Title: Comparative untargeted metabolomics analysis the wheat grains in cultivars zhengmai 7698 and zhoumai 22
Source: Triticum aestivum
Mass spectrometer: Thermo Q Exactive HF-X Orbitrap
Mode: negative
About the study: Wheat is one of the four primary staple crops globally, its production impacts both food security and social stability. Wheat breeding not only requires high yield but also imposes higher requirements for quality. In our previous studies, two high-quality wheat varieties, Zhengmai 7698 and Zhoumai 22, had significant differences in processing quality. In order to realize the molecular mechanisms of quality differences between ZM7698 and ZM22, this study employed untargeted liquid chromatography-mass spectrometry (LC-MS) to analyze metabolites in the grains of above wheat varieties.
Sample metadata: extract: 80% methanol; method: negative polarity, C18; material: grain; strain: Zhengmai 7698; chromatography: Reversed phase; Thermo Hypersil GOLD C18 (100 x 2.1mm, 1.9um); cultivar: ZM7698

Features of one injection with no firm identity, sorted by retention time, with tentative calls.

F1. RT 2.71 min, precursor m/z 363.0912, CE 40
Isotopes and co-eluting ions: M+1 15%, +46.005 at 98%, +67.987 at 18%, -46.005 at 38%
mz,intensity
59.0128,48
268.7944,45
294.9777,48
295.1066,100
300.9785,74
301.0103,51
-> Ion formula C12H20NaO11-; adduct and structure open. This ion alone may not settle the call. Much of the strong signal is not assigned to this ion.

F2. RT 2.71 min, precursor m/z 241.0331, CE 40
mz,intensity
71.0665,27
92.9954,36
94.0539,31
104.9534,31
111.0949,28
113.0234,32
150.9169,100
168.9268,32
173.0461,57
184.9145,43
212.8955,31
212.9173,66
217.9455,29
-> Ion formula probably C8H10NaO7-. This ion alone may not settle the call. The spectrum may be mixed.

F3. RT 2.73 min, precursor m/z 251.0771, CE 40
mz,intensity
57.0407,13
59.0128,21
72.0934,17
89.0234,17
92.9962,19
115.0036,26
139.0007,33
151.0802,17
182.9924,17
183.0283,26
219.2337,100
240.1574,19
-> Ion formula probably C9H15O8-. This ion alone may not settle the call. Much of the strong signal is not assigned to this ion. The spectrum may be mixed.

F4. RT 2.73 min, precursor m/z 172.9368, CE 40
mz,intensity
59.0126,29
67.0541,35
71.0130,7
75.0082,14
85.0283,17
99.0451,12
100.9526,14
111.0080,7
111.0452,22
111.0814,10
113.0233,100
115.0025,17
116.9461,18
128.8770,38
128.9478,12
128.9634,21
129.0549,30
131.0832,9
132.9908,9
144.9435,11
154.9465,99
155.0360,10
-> Not annotated. The spectrum may be mixed.

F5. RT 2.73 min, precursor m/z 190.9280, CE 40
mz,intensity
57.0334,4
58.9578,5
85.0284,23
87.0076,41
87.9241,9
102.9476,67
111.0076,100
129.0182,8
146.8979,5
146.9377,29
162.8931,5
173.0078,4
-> Reads as inorganic or metal-containing ion. The spectrum may be mixed.

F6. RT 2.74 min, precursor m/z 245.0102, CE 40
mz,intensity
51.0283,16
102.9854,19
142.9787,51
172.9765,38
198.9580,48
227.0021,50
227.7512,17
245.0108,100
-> Reads as inorganic or metal-containing ion. The spectrum may be mixed.

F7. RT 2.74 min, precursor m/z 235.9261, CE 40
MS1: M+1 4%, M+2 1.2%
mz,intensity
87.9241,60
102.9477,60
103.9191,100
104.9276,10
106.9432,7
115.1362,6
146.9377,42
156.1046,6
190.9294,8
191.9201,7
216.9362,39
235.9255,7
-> Reads as inorganic or metal-containing ion.

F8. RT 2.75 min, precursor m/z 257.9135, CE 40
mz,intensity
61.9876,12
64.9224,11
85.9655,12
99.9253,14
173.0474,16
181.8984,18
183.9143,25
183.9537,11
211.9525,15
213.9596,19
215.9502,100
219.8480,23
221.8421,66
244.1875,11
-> Reads as inorganic or metal-containing ion. The spectrum may be mixed.

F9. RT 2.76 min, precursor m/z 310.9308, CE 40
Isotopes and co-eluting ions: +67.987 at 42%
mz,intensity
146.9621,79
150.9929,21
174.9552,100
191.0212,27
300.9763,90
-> Reads as inorganic or metal-containing ion.

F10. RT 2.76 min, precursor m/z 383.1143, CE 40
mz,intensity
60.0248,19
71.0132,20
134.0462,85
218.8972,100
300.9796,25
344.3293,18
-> Unassigned.

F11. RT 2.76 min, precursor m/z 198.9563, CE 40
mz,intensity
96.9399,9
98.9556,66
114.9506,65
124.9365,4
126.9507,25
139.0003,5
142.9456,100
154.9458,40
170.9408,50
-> Reads as inorganic or metal-containing ion. The spectrum may be mixed.

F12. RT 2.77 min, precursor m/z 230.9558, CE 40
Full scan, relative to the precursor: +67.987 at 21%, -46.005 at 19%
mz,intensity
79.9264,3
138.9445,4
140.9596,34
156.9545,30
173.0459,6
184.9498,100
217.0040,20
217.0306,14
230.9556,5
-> Reads as inorganic or metal-containing ion.

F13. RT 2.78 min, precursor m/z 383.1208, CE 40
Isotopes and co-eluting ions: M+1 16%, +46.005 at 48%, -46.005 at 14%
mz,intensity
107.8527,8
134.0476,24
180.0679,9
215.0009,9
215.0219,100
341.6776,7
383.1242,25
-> Ion formula probably C14H23O12-. A better scan would help confirm this. Much of the strong signal is not assigned to this ion.

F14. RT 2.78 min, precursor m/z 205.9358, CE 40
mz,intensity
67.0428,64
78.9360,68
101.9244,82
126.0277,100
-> Reads as inorganic or metal-containing ion. A better scan would help confirm this. The spectrum may be mixed.

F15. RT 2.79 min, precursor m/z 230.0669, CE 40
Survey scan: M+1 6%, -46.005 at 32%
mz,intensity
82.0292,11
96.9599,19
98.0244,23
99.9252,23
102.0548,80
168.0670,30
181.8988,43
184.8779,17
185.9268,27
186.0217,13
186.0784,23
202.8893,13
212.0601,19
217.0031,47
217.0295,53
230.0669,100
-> Neutral losses: C5H8O4 to 98.0244.

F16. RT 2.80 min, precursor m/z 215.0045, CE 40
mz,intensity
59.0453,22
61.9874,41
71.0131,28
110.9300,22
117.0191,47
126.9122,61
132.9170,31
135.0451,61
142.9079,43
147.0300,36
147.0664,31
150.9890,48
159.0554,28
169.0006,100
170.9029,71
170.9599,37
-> Ion formula probably C4H7O10-. May be an in-source fragment. Much of the strong signal is not assigned to this ion. The spectrum may be mixed.

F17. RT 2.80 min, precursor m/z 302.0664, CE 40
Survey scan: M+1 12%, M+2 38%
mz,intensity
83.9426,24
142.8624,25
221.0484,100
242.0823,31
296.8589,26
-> Ion formula probably C10H13ClN5O4-. This ion alone may not settle the call.

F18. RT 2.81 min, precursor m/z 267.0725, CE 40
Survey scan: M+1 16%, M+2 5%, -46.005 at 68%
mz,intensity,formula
96.9590,22,
113.0237,29,C5H5O3-
135.0314,54,C7H5NO2-•
151.0257,40,C5H3N4O2-
198.9584,31,
267.0708,100,C10H11N4O5- (precursor)
-> Ion formula probably C10H11N4O5-.

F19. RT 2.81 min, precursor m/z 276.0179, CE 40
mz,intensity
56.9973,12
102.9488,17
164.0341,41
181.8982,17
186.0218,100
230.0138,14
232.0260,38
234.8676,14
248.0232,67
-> Neutral losses: CO2 to 232.0260. The spectrum may be mixed.

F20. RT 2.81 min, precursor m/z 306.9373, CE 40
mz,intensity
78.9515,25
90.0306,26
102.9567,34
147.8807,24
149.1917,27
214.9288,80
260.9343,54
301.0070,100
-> Reads as inorganic or metal-containing ion. The spectrum may be mixed.

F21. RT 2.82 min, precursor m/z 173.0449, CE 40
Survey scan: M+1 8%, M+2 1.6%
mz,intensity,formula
59.0132,8,C2H3O2-
67.0541,35,C5H7-
71.0132,6,C3H3O2-
73.0291,9,C3H5O2-
75.0083,11,C2H3O3- (C5H6O2 lost)
85.0284,12,C4H5O2- (C3H4O3 lost)
99.0440,13,C5H7O2- (C2H2O3 lost)
111.0086,7,C5H3O3- (C2H6O2 lost)
111.0439,20,C6H7O2- (CH2O3 lost)
111.0818,9,
113.0232,100,C5H5O3- (C2H4O2 lost)
116.9466,15,
128.8768,21,
128.9481,9,
128.9652,19,
129.0546,27,C6H9O3- (CO2 lost)
132.9908,6,
144.9433,7,
152.9982,7,
154.9464,86,
155.0364,9,
173.0448,58,C7H9O5- (precursor)
-> Ion formula probably C7H9O5-.

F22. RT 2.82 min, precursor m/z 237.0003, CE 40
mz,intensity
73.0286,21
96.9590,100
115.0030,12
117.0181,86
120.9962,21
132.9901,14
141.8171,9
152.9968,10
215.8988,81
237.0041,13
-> Not annotated. The spectrum may be mixed.
